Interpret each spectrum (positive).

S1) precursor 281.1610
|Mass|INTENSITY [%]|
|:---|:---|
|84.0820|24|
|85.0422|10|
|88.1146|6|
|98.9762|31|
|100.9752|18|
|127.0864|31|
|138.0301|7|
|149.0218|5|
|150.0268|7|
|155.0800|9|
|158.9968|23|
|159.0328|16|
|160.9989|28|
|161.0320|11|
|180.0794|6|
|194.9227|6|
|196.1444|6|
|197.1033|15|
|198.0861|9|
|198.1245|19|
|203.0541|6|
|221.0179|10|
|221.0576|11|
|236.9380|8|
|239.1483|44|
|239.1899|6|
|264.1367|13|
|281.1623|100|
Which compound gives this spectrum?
Neutral losses: NH3 to 264.1367. Formula: undetermined. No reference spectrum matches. Elutes at 1141 s.

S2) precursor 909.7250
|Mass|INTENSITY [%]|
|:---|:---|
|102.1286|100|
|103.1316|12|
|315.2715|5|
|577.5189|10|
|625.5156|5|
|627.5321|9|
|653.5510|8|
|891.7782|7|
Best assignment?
Best ion formula, uncertain: C56H102KO6+. This ion alone may not settle the call. Elutes at 629 s.

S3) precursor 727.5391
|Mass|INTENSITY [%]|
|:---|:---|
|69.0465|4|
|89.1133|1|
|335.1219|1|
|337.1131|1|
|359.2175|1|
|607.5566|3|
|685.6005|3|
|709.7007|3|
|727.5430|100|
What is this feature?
Ion formula C47H76KO3+; adduct and structure open. This ion alone may not settle the call. Elutes at 553 s.

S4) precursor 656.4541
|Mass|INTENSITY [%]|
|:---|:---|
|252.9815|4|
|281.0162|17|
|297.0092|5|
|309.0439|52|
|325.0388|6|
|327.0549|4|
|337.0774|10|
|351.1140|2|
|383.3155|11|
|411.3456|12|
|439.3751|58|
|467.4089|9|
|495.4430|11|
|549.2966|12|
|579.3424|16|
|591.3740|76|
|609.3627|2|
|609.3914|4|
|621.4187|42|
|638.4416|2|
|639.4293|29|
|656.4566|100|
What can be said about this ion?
Neutral losses: NH3 to 639.4293, H2O + NH3 to 621.4187. Formula: undetermined. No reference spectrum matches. Elutes at 811 s.

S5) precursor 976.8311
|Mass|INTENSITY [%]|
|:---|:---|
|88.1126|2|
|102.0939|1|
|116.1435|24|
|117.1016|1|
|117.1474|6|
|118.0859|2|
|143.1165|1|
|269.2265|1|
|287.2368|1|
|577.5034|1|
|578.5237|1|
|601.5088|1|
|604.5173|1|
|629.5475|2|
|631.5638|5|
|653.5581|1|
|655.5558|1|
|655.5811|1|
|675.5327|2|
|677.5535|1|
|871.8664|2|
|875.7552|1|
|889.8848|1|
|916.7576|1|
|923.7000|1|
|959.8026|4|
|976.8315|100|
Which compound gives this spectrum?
Best ion formula, uncertain: C63H110NO6+. Elutes at 633 s.
Assigned peaks: m/z 631.5638 C41H75O4+; m/z 675.5327 C45H71O4+; m/z 959.8026 C63H107O6+ (NH3 lost); m/z 976.8315 C63H110NO6+ (precursor)

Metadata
Species: Homo sapiens
Clinical group: scleroderma, high risk, normal pulmonary pressures
Material: plasma
Method: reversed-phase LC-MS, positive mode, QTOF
Treatment: peak exercise
Data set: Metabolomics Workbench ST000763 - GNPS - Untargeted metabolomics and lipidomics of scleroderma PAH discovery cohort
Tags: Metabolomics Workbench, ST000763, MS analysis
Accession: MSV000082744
